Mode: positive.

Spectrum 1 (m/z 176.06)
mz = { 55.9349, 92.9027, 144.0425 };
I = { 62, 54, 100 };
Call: Likely inorganic or metal-containing ion. A better scan would help confirm this. Confidence 0.78. Retention time: 9.5 min.

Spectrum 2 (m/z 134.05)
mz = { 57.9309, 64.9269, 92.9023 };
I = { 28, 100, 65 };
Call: Likely inorganic or metal-containing ion. A better scan would help confirm this. Confidence 0.78. Retention time: 9.3 min.

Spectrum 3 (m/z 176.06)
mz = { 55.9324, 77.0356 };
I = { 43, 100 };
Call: Likely inorganic or metal-containing ion. A better scan would help confirm this. Confidence 0.78. Retention time: 9.4 min.

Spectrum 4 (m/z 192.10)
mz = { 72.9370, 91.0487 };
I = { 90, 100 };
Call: Likely inorganic or metal-containing ion. A better scan would help confirm this. Confidence 0.78. Retention time: 9.6 min.

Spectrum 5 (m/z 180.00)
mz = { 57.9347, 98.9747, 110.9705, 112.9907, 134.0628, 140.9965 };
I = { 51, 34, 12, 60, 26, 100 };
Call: Likely inorganic or metal-containing ion. A better scan would help confirm this. Confidence 0.78. Retention time: 9.5 min.

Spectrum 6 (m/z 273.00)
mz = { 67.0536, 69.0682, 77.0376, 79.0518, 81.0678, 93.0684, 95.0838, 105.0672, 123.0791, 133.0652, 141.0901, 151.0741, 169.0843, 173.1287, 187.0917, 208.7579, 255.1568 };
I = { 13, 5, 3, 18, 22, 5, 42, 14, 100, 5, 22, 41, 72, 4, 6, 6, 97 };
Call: Likely inorganic or metal-containing ion. A better scan would help confirm this. Confidence 0.78. Retention time: 9.3 min.

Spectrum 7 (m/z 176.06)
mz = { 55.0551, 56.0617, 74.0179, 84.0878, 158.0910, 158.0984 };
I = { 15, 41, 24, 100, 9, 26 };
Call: Likely inorganic or metal-containing ion. A better scan would help confirm this. Confidence 0.78. Retention time: 9.5 min.

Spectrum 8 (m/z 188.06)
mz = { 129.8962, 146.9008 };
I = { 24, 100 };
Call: Likely inorganic or metal-containing ion. Confidence 0.80. Retention time: 9.4 min.

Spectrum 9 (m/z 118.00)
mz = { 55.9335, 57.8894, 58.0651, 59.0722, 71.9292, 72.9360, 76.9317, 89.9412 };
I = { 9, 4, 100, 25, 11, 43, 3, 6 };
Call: Likely inorganic or metal-containing ion. Confidence 0.80. Retention time: 9.3 min.

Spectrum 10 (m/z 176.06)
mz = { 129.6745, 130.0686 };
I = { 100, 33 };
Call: Likely inorganic or metal-containing ion. A better scan would help confirm this. Confidence 0.78. Retention time: 9.3 min.

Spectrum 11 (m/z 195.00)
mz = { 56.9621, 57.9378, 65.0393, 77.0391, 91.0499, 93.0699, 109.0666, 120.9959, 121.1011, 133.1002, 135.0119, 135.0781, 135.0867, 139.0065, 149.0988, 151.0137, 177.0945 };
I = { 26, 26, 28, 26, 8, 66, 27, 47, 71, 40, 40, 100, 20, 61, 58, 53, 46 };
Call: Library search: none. No confident formula. Retention time: 9.5 min.

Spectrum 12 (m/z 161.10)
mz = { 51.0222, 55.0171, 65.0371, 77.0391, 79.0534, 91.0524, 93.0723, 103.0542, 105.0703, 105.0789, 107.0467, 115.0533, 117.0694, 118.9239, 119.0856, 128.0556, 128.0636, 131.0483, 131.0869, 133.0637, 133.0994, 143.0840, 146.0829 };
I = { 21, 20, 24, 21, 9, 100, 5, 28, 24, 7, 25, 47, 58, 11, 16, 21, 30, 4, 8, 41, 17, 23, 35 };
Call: Likely inorganic or metal-containing ion. A better scan would help confirm this. Confidence 0.78. Retention time: 9.4 min.

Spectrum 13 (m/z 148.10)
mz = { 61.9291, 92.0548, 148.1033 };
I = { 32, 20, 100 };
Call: Likely inorganic or metal-containing ion. A better scan would help confirm this. Confidence 0.78. Retention time: 9.5 min.

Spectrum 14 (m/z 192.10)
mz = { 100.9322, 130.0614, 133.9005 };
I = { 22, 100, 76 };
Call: Likely inorganic or metal-containing ion. A better scan would help confirm this. Confidence 0.78. Retention time: 9.3 min.

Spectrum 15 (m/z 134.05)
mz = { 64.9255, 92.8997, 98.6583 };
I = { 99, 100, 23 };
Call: Likely inorganic or metal-containing ion. A better scan would help confirm this. Confidence 0.78. Retention time: 9.5 min.

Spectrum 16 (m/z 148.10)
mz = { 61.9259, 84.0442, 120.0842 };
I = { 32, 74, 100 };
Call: Likely inorganic or metal-containing ion. A better scan would help confirm this. Confidence 0.78. Retention time: 9.4 min.

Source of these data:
Source: Mus musculus
Instrument: ABI Sciex 5600 TripleTOF
Material: serum
Treatment: none (chow diet)
Genotype: wild type
This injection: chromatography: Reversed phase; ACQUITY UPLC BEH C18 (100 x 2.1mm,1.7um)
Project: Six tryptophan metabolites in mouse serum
